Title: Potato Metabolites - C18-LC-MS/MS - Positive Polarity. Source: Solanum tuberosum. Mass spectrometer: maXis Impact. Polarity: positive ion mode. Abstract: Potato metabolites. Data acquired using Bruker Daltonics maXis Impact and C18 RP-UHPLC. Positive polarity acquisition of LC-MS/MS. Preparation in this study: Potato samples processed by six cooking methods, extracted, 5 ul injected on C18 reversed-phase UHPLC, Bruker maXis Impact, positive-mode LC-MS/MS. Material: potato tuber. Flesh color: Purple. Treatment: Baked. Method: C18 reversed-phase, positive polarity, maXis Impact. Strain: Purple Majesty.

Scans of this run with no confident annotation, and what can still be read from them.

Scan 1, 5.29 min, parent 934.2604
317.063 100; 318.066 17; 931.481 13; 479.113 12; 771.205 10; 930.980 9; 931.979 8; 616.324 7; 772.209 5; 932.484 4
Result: Tentative composition C42H48NO23+.

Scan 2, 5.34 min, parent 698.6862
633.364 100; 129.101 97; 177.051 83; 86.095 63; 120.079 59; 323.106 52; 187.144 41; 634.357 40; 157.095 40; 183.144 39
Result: Unknown.

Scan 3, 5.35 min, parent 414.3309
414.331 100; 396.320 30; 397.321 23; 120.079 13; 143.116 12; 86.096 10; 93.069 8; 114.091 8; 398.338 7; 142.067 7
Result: Mass differences fit H2O to 396.320. Fragments with one fitting formula: 86.096 C5H12N+. Commonly read as 86.096 (leucine or isoleucine immonium), though other structures fit.

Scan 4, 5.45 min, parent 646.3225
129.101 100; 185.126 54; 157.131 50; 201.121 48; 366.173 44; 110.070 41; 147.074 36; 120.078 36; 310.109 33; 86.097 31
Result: Fragments with one fitting formula: 86.097 C5H12N+. Commonly read as 86.097 (leucine or isoleucine immonium), though other structures fit.

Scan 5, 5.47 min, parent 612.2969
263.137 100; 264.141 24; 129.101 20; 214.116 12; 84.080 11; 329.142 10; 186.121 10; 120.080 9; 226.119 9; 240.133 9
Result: Fragments with one fitting formula: 84.080 C5H10N+.

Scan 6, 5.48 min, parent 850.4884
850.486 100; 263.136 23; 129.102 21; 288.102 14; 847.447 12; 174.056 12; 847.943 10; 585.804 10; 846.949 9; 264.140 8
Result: Not annotated.

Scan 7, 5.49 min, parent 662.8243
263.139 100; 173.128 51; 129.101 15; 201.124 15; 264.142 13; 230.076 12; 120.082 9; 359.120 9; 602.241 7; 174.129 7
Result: Not annotated.

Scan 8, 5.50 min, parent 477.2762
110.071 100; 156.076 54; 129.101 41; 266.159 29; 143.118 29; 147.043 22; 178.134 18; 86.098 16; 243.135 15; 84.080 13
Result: Fragments with one fitting formula: 86.098 C5H12N+, 84.080 C5H10N+. Commonly read as 86.098 (leucine or isoleucine immonium), though other structures fit.
